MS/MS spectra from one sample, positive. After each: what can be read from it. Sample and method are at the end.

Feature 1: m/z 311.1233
mz: 107.0859; I: 8; label: C8H11+
mz: 122.0717; I: 28
mz: 123.0795; I: 18
mz: 136.0756; I: 24; label: C8H10NO+ (loss of C6H9NO5)
mz: 182.0819; I: 13; label: C9H12NO3+ (loss of C5H7NO3)
mz: 204.1020; I: 9; label: C12H14NO2+ (loss of C2H5NO4)
mz: 247.1073; I: 15; label: C13H15N2O3+ (loss of CH2O2 + H2O)
mz: 248.0926; I: 12; label: C13H14NO4+ (loss of CH5NO2)
mz: 249.1242; I: 10; label: C13H17N2O3+ (loss of CH2O3)
mz: 251.1042; I: 8
mz: 265.1190; I: 25; label: C13H17N2O4+ (loss of CH2O2)
mz: 266.1028; I: 10; label: C13H16NO5+ (loss of CH3NO)
mz: 275.1025; I: 25; label: C14H15N2O4+ (loss of 2 H2O)
mz: 276.0870; I: 11; label: C14H14NO5+ (loss of H2O + NH3)
mz: 293.1133; I: 68; label: C14H17N2O5+ (loss of H2O)
mz: 293.1574; I: 47
mz: 294.0989; I: 19
mz: 311.1244; I: 100; label: precursor
Result: Ion C14H19N2O6+, likely [M+H]+ of C14H18N2O6; structure open. (p = 0.71). Elutes at 1.7 min.

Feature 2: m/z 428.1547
mz: 213.0908; I: 21; label: C14H13O2+
mz: 283.0964; I: 21; label: C17H15O4+ (loss of C2H11NO6)
mz: 285.1122; I: 21; label: C17H17O4+ (loss of C2H9NO6)
mz: 287.0917; I: 18; label: C16H15O5+ (loss of C3H11NO5)
mz: 301.1076; I: 31; label: C17H17O5+ (loss of C2H9NO5)
mz: 311.0918; I: 18; label: C18H15O5+ (loss of CH11NO5)
mz: 319.1168; I: 19
mz: 329.1027; I: 41; label: C18H17O6+ (loss of CH9NO4)
mz: 347.1134; I: 62; label: C18H19O7+ (loss of CH7NO3)
mz: 357.0969; I: 31; label: C19H17O7+ (loss of H9NO3)
mz: 365.0864; I: 18; label: C17H17O9+ (loss of C2H9NO)
mz: 365.1262; I: 33
mz: 375.1078; I: 84; label: C19H19O8+ (loss of 2 H2O + NH3)
mz: 393.0806; I: 18
mz: 393.1190; I: 100; label: C19H21O9+ (loss of H2O + NH3)
mz: 410.1478; I: 19
mz: 411.1353; I: 55
mz: 428.1484; I: 29
Result: Ion C19H26NO10+, likely [M+NH4]+ of C19H22O10; structure open. (p = 0.82). Elutes at 2.2 min.

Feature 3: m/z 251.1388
mz: 105.0701; I: 2; label: C8H9+ (loss of C5H10N2O3)
mz: 119.0860; I: 2; label: C9H11+ (loss of C4H8N2O3)
mz: 138.0551; I: 2; label: C7H8NO2+ (loss of C6H11NO)
mz: 138.1023; I: 2
mz: 146.0601; I: 7; label: C9H8NO+ (loss of C4H11NO2)
mz: 189.1392; I: 3; label: C12H17N2+ (loss of CH2O3)
mz: 190.0864; I: 2; label: C11H12NO2+ (loss of C2H7NO)
mz: 205.0974; I: 2; label: C11H13N2O2+ (loss of C2H6O)
mz: 205.1358; I: 2
mz: 206.1180; I: 3; label: C12H16NO2+ (loss of CH3NO)
mz: 215.0818; I: 2
mz: 215.1190; I: 5; label: C13H15N2O+ (loss of 2 H2O)
mz: 219.1130; I: 2; label: C12H15N2O2+ (loss of CH4O)
mz: 223.1445; I: 2; label: C12H19N2O2+ (loss of CO)
mz: 233.0924; I: 15
mz: 233.1287; I: 21; label: C13H17N2O2+ (loss of H2O)
mz: 234.1117; I: 3
mz: 251.1397; I: 100; label: precursor
Result: Ion C13H19N2O3+, likely [M+H]+ of C13H18N2O3; structure open. (p = 0.73). Elutes at 2.2 min.

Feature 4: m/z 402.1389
mz: 229.0855; I: 24; label: C14H13O3+ (loss of C3H11NO7)
mz: 231.1018; I: 28; label: C14H15O3+ (loss of C3H9NO7)
mz: 247.0966; I: 23; label: C14H15O4+ (loss of C3H9NO6)
mz: 257.0804; I: 24; label: C15H13O4+ (loss of C2H11NO6)
mz: 257.1172; I: 25; label: C16H17O3+ (loss of CH7NO7)
mz: 275.0913; I: 34; label: C15H15O5+ (loss of C2H9NO5)
mz: 303.0859; I: 61; label: C16H15O6+ (loss of CH9NO4)
mz: 303.1224; I: 46
mz: 321.0970; I: 76; label: C16H17O7+ (loss of CH7NO3)
mz: 321.1327; I: 25
mz: 331.0800; I: 24
mz: 331.1170; I: 36
mz: 339.1078; I: 43; label: C16H19O8+ (loss of CH5NO2)
mz: 349.0917; I: 95; label: C17H17O8+ (loss of 2 H2O + NH3)
mz: 349.1283; I: 52
mz: 367.1002; I: 100
mz: 367.1445; I: 38
mz: 385.1086; I: 43
Result: Ion C17H24NO10+, likely [M+NH4]+ of C17H20O10; structure open. (p = 0.95). Elutes at 2.3 min.

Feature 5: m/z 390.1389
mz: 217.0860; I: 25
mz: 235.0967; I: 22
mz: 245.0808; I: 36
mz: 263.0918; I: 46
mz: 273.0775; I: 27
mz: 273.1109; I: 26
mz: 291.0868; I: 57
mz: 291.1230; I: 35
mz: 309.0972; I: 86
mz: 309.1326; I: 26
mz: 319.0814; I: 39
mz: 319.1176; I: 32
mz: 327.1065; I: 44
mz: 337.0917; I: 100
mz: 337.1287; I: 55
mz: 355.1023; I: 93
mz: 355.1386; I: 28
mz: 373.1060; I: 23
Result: Tentative formulas, best first: C16H24NO10+ 0.52. Top candidate: [M+NH4]+ of C16H20O10. Assuming C16H24NO10+: main product ions: 355.1023 C16H19O9+, 337.0917 C16H17O8+, 319.0814 C16H15O7+, 309.0972 C15H17O7+, 291.0868 C15H15O6+, 263.0918 C14H15O5+, 245.0808 C14H13O4+, 235.0967 C13H15O4+, 217.0860 C13H13O3+. Precursor loses H2O + NH3 to 355.1023. Elutes at 2.5 min.

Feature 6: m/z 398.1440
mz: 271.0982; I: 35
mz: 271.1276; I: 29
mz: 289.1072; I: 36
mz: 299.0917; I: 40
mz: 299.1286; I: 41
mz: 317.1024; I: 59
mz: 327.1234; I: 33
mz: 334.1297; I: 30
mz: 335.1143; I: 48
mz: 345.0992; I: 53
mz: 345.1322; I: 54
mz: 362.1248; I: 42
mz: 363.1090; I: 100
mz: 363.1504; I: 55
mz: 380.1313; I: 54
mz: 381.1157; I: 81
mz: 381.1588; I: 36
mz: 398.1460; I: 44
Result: The ion is C18H24NO9+. Elutes at 2.8 min.

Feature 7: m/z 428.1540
mz: 255.1007; I: 17
mz: 257.1172; I: 20; label: C16H17O3+ (loss of C3H9NO7)
mz: 283.0969; I: 20; label: C17H15O4+ (loss of C2H11NO6)
mz: 285.1121; I: 17; label: C17H17O4+ (loss of C2H9NO6)
mz: 301.1076; I: 27; label: C17H17O5+ (loss of C2H9NO5)
mz: 319.1177; I: 17; label: C17H19O6+ (loss of C2H7NO4)
mz: 329.1025; I: 42; label: C18H17O6+ (loss of CH9NO4)
mz: 329.1390; I: 24
mz: 347.1130; I: 61; label: C18H19O7+ (loss of CH7NO3)
mz: 347.1497; I: 19
mz: 357.0968; I: 25; label: C19H17O7+ (loss of H9NO3)
mz: 357.1315; I: 23
mz: 365.1245; I: 33
mz: 375.1040; I: 60
mz: 375.1513; I: 33
mz: 393.1158; I: 100
mz: 393.1581; I: 27
mz: 411.1279; I: 52; label: C19H23O10+ (loss of NH3)
Result: Ion C19H26NO10+, likely [M+NH4]+ of C19H22O10; structure open. (p = 0.89). Elutes at 2.9 min.

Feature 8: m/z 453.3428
mz: 95.0493; I: 7; label: C6H7O+
mz: 99.0444; I: 7; label: C5H7O2+
mz: 100.1125; I: 33; label: C6H14N+
mz: 121.0651; I: 6; label: C8H9O+
mz: 125.0597; I: 6; label: C7H9O2+
mz: 175.0756; I: 7; label: C11H11O2+
mz: 209.1646; I: 18; label: C12H21N2O+
mz: 227.1753; I: 100; label: C12H23N2O2+
mz: 227.1966; I: 7
mz: 283.0963; I: 6
mz: 325.1081; I: 6
mz: 343.1171; I: 7
mz: 371.1125; I: 7
mz: 389.1263; I: 9
mz: 407.1393; I: 7
mz: 417.1243; I: 14
mz: 435.1311; I: 20
mz: 436.1639; I: 12
Result: Ion formula probably C24H45N4O4+. (p = 0.86). Elutes at 2.9 min.

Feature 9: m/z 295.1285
mz: 84.0450; I: 19; label: C4H6NO+
mz: 120.0810; I: 100; label: C8H10N+ phenylalanine immonium
mz: 124.0759; I: 5; label: C7H10NO+ (loss of C7H9NO4)
mz: 130.0500; I: 7; label: C5H8NO3+ from *C(=O)CCC(N)C(=O)O
mz: 131.0494; I: 5; label: C9H7O+ (loss of C5H12N2O4)
mz: 136.0757; I: 4; label: C8H10NO+ (loss of C6H9NO4)
mz: 150.0775; I: 34
mz: 161.0958; I: 4; label: C11H13O+ (loss of C3H6N2O4)
mz: 161.1075; I: 6; label: C10H13N2+ (loss of C4H6O5)
mz: 166.0863; I: 53; label: C9H12NO2+ from *NC(Cc1ccccc1)C(=O)O
mz: 186.0914; I: 9; label: C12H12NO+ (loss of C2H7NO4)
mz: 232.0968; I: 11; label: C13H14NO3+ (loss of CH5NO2)
mz: 249.1263; I: 4
mz: 250.1438; I: 5
mz: 277.1185; I: 13; label: C14H17N2O4+ (loss of H2O)
mz: 277.1542; I: 11
mz: 278.1028; I: 11; label: C14H16NO5+ (loss of NH3)
mz: 295.1288; I: 27; label: precursor
Result: Likely Glutamylphenylalanine, NC(CCC(=O)NC(Cc1ccccc1)C(=O)O)C(=O)O (C14H18N2O5, [M+H]+). (p = 0.77). Elutes at 3.0 min.
Structure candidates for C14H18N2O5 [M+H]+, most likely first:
Glutamylphenylalanine, NC(CCC(=O)NC(Cc1ccccc1)C(=O)O)C(=O)O, p=77%
something else, p=23%

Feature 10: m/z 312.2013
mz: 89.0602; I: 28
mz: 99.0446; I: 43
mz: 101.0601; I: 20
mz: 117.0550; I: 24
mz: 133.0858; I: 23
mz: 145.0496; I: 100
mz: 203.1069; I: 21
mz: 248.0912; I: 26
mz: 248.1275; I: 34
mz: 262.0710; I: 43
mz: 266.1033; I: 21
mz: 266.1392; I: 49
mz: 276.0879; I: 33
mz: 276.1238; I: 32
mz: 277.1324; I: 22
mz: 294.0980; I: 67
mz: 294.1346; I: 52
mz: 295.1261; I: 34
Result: The ion is C13H30NO7+. A better scan would help confirm this. Elutes at 3.3 min.

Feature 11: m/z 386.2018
mz: 87.0446; I: 42; label: C4H7O2+
mz: 89.0602; I: 45; label: C4H9O2+
mz: 103.0394; I: 100; label: C4H7O3+
mz: 117.0549; I: 21; label: C5H9O3+
mz: 131.0703; I: 19; label: C6H11O3+
mz: 133.0860; I: 39; label: C6H13O3+
mz: 287.1281; I: 26
mz: 305.1022; I: 17
mz: 305.1386; I: 28
mz: 315.1230; I: 17
mz: 323.1127; I: 18
mz: 333.0969; I: 14
mz: 333.1336; I: 36
mz: 341.1810; I: 25; label: C14H29O9+ (loss of CH3NO)
mz: 351.1068; I: 25
mz: 351.1441; I: 45
mz: 369.1171; I: 13
mz: 369.1557; I: 18
Result: [M+NH4]+ of C15H28O10; a weak lead is COC(=O)COCCOCCOCCOCCOCCOCC(=O)O or something close to it. (p = 0.51). Elutes at 4.1 min.
Structure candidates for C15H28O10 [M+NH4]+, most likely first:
COC(=O)COCCOCCOCCOCCOCCOCC(=O)O, p=33%
something else, p=67%

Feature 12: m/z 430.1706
mz: 87.0446; I: 100; label: C4H7O2+
mz: 89.0602; I: 59; label: C4H9O2+
mz: 103.0394; I: 33; label: C4H7O3+
mz: 133.0860; I: 35; label: C6H13O3+
mz: 285.1121; I: 34; label: C17H17O4+ (loss of C2H11NO6)
mz: 303.1227; I: 39; label: C17H19O5+ (loss of C2H9NO5)
mz: 313.1432; I: 38
mz: 331.1166; I: 60
mz: 331.1539; I: 58
mz: 349.1275; I: 83; label: C18H21O7+ (loss of CH7NO3)
mz: 349.1651; I: 44
mz: 359.1115; I: 36
mz: 359.1487; I: 50
mz: 367.1383; I: 40; label: C18H23O8+ (loss of CH5NO2)
mz: 377.1217; I: 76
mz: 377.1603; I: 75
mz: 395.1328; I: 100
mz: 395.1715; I: 51
Result: Ion C19H28NO10+, likely [M+NH4]+ of C19H24O10; structure open. (p = 0.95). Elutes at 4.5 min.

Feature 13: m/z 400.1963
mz: 255.1378; I: 29; label: C17H19O2+ (loss of C2H11NO6)
mz: 273.1127; I: 41; label: C16H17O4+ (loss of C3H13NO4)
mz: 273.1489; I: 28; label: C17H21O3+ (loss of C2H9NO5)
mz: 275.1281; I: 27; label: C16H19O4+ (loss of C3H11NO4)
mz: 283.1331; I: 33; label: C18H19O3+ (loss of CH11NO5)
mz: 291.1230; I: 34; label: C16H19O5+ (loss of C3H11NO3)
mz: 301.1075; I: 49; label: C17H17O5+ (loss of C2H13NO3)
mz: 301.1437; I: 80; label: C18H21O4+ (loss of CH9NO4)
mz: 319.1177; I: 78; label: C17H19O6+ (loss of C2H11NO2)
mz: 319.1544; I: 72; label: C18H23O5+ (loss of CH7NO3)
mz: 329.1384; I: 53; label: C19H21O5+ (loss of H9NO3)
mz: 337.1280; I: 60; label: C17H21O7+ (loss of C2H9NO)
mz: 347.1122; I: 58
mz: 347.1494; I: 100; label: C19H23O6+ (loss of 2 H2O + NH3)
mz: 365.1222; I: 100
mz: 365.1602; I: 100; label: C19H25O7+ (loss of H2O + NH3)
mz: 383.1327; I: 52
mz: 383.1714; I: 36; label: C19H27O8+ (loss of NH3)
Result: Ion C19H30NO8+, likely [M+NH4]+ of C19H26O8; structure open. (p = 0.97). Elutes at 4.6 min.

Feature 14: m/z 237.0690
mz: 111.1172; I: 2
mz: 133.0759; I: 3; label: C8H9N2+ (loss of C3H4O2S)
mz: 139.0211; I: 3; label: C7H7OS+ (loss of C4H6N2O)
mz: 145.1012; I: 2
mz: 149.0961; I: 2
mz: 163.0321; I: 6; label: C8H7N2S+ (loss of C3H6O2)
mz: 164.0401; I: 16; label: C8H8N2S+•
mz: 173.0960; I: 2
mz: 177.0480; I: 37; label: C9H9N2S+ (loss of C2H4O2)
mz: 177.0901; I: 2
mz: 191.1064; I: 4
mz: 205.0430; I: 59; label: C10H9N2OS+ (loss of CH4O)
mz: 219.0651; I: 2
mz: 219.0997; I: 3
mz: 237.0691; I: 100; label: precursor
Result: [M+H]+ of C11H12N2O2S; a weak lead is methyl 2-[(6-methyl-1H-benzimidazol-2-yl)sulfanyl]acetate, COC(=O)CSc1nc2ccc(C)cc2[nH]1 or something close to it. (p = 0.50). Elutes at 4.7 min.
Structure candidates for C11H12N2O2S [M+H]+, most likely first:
methyl 2-[(6-methyl-1H-benzimidazol-2-yl)sulfanyl]acetate, COC(=O)CSc1nc2ccc(C)cc2[nH]1, p=36%
something else, p=64%

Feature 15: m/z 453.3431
mz: 89.0603; I: 14
mz: 93.0703; I: 6; label: C7H9+
mz: 95.0495; I: 10; label: C6H7O+
mz: 100.1125; I: 32; label: C6H14N+
mz: 111.0444; I: 6; label: C6H7O2+
mz: 133.0860; I: 8
mz: 182.1535; I: 8; label: C11H20NO+
mz: 209.1646; I: 29; label: C12H21N2O+
mz: 210.1488; I: 26; label: C12H20NO2+
mz: 226.1912; I: 10; label: C12H24N3O+
mz: 325.1429; I: 6
mz: 336.2279; I: 11; label: C18H30N3O3+ (loss of C6H15NO)
mz: 371.1489; I: 6
mz: 417.1516; I: 9
mz: 418.1551; I: 7
mz: 435.1645; I: 8
mz: 435.3328; I: 37; label: C24H43N4O3+ (loss of H2O)
mz: 453.3431; I: 100; label: precursor
Result: Ion formula probably C24H45N4O4+. A better scan would help confirm this. (p = 0.80). Elutes at 4.8 min.

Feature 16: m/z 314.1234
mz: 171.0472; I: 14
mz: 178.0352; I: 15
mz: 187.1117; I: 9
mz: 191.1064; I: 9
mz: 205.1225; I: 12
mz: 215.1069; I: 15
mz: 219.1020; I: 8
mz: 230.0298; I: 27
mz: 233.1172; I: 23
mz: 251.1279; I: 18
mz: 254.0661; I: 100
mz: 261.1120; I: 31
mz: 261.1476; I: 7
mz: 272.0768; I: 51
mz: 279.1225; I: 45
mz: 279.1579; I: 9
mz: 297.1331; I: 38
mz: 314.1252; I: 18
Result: Precursor loses C3H6 to 272.0768. Elutes at 5.1 min.

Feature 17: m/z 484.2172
mz: 95.0497; I: 22; label: C6H7O+
mz: 109.0650; I: 28; label: C7H9O+
mz: 119.0859; I: 23; label: C9H11+
mz: 173.0960; I: 26; label: C12H13O+
mz: 189.0910; I: 24; label: C12H13O2+
mz: 215.1069; I: 22; label: C14H15O2+
mz: 297.1486; I: 30
mz: 339.1596; I: 38; label: C21H23O4+ (loss of C2H11NO6)
mz: 357.1694; I: 39; label: C21H25O5+ (loss of C2H9NO5)
mz: 367.1498; I: 32
mz: 385.1642; I: 76; label: C22H25O6+ (loss of CH9NO4)
mz: 403.1364; I: 34
mz: 403.1797; I: 57
mz: 413.1544; I: 47
mz: 431.1688; I: 100
mz: 449.1836; I: 89
mz: 467.1924; I: 25; label: C23H31O10+ (loss of NH3)
mz: 484.2121; I: 24
Result: Ion C23H34NO10+, likely [M+NH4]+ of C23H30O10; structure open. (p = 0.87). Elutes at 5.4 min.

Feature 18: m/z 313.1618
mz: 85.0653; I: 3; label: C5H9O+
mz: 87.0446; I: 12; label: C4H7O2+
mz: 95.0496; I: 4; label: C6H7O+
mz: 107.0858; I: 4; label: C8H11+
mz: 109.0650; I: 4; label: C7H9O+
mz: 119.0857; I: 4; label: C9H11+ (loss of C5H15NaO6)
mz: 121.0649; I: 4; label: C8H9O+ (loss of C6H17NaO5)
mz: 123.0803; I: 4; label: C8H11O+ (loss of C6H15NaO5)
mz: 133.1013; I: 3; label: C10H13+ (loss of C4H13NaO6)
mz: 135.0805; I: 3; label: C9H11O+ (loss of C5H15NaO5)
mz: 149.0957; I: 3; label: C10H13O+ (loss of C4H13NaO5)
mz: 161.0965; I: 3; label: C11H13O+ (loss of C3H13NaO5)
mz: 163.0758; I: 5; label: C10H11O2+ (loss of C4H15NaO4)
mz: 231.1372; I: 4
mz: 249.1097; I: 3
mz: 249.1475; I: 4
mz: 277.1427; I: 6
mz: 313.1612; I: 100; label: precursor
Result: Ion C14H26NaO6+, likely [M+Na]+ of C14H26O6; structure open. This ion alone may not settle the call. (p = 0.88). Elutes at 5.5 min.

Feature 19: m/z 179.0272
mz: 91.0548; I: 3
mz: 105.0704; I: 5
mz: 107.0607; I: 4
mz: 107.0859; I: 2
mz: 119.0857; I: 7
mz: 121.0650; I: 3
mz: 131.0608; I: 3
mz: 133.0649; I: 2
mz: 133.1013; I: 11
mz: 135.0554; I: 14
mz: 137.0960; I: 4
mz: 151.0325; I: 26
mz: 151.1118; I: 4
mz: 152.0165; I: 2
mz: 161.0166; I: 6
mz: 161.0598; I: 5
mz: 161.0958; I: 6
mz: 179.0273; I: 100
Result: Precursor loses H2O to 161.0166, CO to 151.0325. Low-mass fragments fit 131.0608 C8H7N2+, 107.0607 C6H7N2+. Elutes at 5.6 min.

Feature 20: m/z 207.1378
mz: 91.0545; I: 14; label: C7H7+ (loss of C6H12O2)
mz: 99.0445; I: 31; label: C5H7O2+ (loss of C8H12)
mz: 105.0701; I: 24; label: C8H9+ (loss of C5H10O2)
mz: 107.0857; I: 21; label: C8H11+ (loss of C5H8O2)
mz: 119.0858; I: 34; label: C9H11+ (loss of C4H8O2)
mz: 121.1015; I: 13; label: C9H13+ (loss of C4H6O2)
mz: 123.0807; I: 12; label: C8H11O+ (loss of C5H8O)
mz: 133.1012; I: 24; label: C10H13+ (loss of C3H6O2)
mz: 147.0804; I: 18; label: C10H11O+ (loss of C3H8O)
mz: 147.1169; I: 29; label: C11H15+ (loss of C2H4O2)
mz: 149.0961; I: 100; label: C10H13O+ (loss of C3H6O)
mz: 161.0960; I: 27; label: C11H13O+ (loss of C2H6O)
mz: 161.1323; I: 19; label: C12H17+ (loss of CH2O2)
mz: 165.1271; I: 12; label: C11H17O+ (loss of C2H2O)
mz: 189.0545; I: 55
mz: 189.0906; I: 26
mz: 189.1272; I: 43; label: C13H17O+ (loss of H2O)
mz: 207.1375; I: 96; label: precursor
Result: Ion C13H19O2+, likely [M+H]+ of C13H18O2; structure open. (p = 0.78). Elutes at 5.8 min.
Structure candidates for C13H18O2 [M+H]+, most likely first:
4-Oxo-b-ionone, CC(=O)C=CC1=C(C)C(=O)CCC1(C)C, p=7%
CC1=CCC2(O1)C(C)=CC(=O)CC2(C)C, p=6%
3,5,5-trimethyl-4-[(E)-3-oxobut-1-enyl]cyclohex-3-en-1-one, CC(=O)C=CC1=C(C)CC(=O)CC1(C)C, p=5%
something else, p=82%

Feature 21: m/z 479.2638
mz: 95.0859; I: 42; label: C7H11+
mz: 97.0653; I: 32; label: C6H9O+
mz: 107.0860; I: 25; label: C8H11+
mz: 113.0963; I: 34; label: C7H13O+
mz: 119.0858; I: 32; label: C9H11+
mz: 137.0962; I: 53; label: C9H13O+
mz: 145.1014; I: 24; label: C11H13+
mz: 155.1068; I: 100; label: C9H15O2+
mz: 159.0807; I: 27; label: C11H11O+
mz: 171.1171; I: 25; label: C13H15+
mz: 173.0962; I: 26; label: C12H13O+
mz: 199.1121; I: 35; label: C14H15O+
mz: 211.1126; I: 25; label: C15H15O+
mz: 217.0853; I: 31; label: C13H13O3+
mz: 227.1068; I: 46; label: C15H15O2+
mz: 255.1018; I: 27; label: C16H15O3+
mz: 443.2489; I: 35
mz: 461.2601; I: 48
Result: Ion C26H39O8+, likely [M+H]+ of C26H38O8; structure open. (p = 0.84). Elutes at 6.0 min.

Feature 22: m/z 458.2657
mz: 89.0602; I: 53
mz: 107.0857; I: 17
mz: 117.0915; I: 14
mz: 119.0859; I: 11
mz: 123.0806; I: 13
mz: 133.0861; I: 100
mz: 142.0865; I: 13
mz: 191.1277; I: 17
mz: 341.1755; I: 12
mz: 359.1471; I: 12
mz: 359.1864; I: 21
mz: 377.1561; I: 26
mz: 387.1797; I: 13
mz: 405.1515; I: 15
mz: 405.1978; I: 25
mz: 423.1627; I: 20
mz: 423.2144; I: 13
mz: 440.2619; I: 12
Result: Tentative formulas, best first: C23H41NO6P+ 0.27. Low-mass fragments fit 142.0865 C7H12NO2+, 133.0861 C6H13O3+, 123.0806 C8H11O+, 119.0859 C9H11+, 117.0915 C6H13O2+, 107.0857 C8H11+, 89.0602 C4H9O2+. Often a marker: 133.0861 (polyethylene glycol unit), 89.0602 (polyethylene glycol unit); isomers are possible. Elutes at 6.1 min.

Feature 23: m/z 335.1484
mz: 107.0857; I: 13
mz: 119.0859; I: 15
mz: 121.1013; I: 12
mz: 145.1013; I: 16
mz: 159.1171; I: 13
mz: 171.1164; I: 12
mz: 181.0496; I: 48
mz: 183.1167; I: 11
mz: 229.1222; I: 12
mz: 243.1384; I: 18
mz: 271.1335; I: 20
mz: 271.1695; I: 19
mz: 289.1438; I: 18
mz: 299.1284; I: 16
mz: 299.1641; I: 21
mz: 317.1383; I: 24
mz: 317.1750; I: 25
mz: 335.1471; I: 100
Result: Precursor loses H2O to 317.1383, 2 H2O to 299.1284, CH2O2 to 289.1438, CH2O2 + H2O to 271.1335. Low-mass fragments fit 159.1171 C12H15+, 145.1013 C11H13+, 121.1013 C9H13+, 119.0859 C9H11+, 107.0857 C8H11+. Elutes at 6.1 min.

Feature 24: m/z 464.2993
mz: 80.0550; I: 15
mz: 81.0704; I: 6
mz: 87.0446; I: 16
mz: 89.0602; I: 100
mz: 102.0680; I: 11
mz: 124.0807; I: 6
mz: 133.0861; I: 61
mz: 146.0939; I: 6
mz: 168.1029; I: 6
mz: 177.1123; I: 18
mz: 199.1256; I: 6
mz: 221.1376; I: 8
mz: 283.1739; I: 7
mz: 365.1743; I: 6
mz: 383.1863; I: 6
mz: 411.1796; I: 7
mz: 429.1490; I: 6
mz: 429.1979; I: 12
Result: Tentative formulas, best first: C26H42NO6+ 0.15. Low-mass fragments fit 133.0861 C6H13O3+, 89.0602 C4H9O2+, 81.0704 C6H9+. Often a marker: 133.0861 (polyethylene glycol unit), 89.0602 (polyethylene glycol unit); isomers are possible. Elutes at 6.1 min.

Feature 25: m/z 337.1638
mz: 93.0704; I: 21; label: C7H9+
mz: 107.0860; I: 23; label: C8H11+
mz: 119.0857; I: 20; label: C9H11+
mz: 133.1011; I: 19; label: C10H13+
mz: 213.1271; I: 23; label: C15H17O+ (loss of C3H8O5)
mz: 231.1374; I: 19; label: C15H19O2+ (loss of C3H6O4)
mz: 245.1544; I: 19; label: C16H21O2+ (loss of C2H4O4)
mz: 255.1376; I: 23; label: C17H19O2+ (loss of CH6O4)
mz: 259.1335; I: 25; label: C16H19O3+ (loss of C2H6O3)
mz: 269.9779; I: 24
mz: 273.1486; I: 42; label: C17H21O3+ (loss of CH2O2 + H2O)
mz: 286.0096; I: 62
mz: 291.1595; I: 24; label: C17H23O4+ (loss of CH2O2)
mz: 301.1435; I: 31; label: C18H21O4+ (loss of 2 H2O)
mz: 301.1798; I: 30
mz: 319.1539; I: 49; label: C18H23O5+ (loss of H2O)
mz: 319.1910; I: 25
mz: 337.1630; I: 100; label: precursor
Result: Ion C18H25O6+, likely [M+H]+ of C18H24O6; structure open. (p = 0.95). Elutes at 6.2 min.

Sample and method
Source given for the study: environmental samples
Instrument: Q Exactive
Study design: Dissolved organic matter was collected from seawater at reef and nearshore sites around Aruba to profile its chemistry by untargeted mass spectrometry. Reef and nearshore site types are compared, with extraction and analysis blanks included.
Preparation in this study: Seawater (400 mL) solid phase extraction on PPL cartridges, eluted with 100% methanol; reverse phase C18 LC-MS/MS on Q Exactive.
Sample metadata: extract: solid phase extraction (PPL), methanol elution; material: seawater dissolved organic matter; setting: reef; depth (m): 10; method: C18 reverse phase, Q Exactive
Dataset: DOM samples from Aruba 2019
Accession: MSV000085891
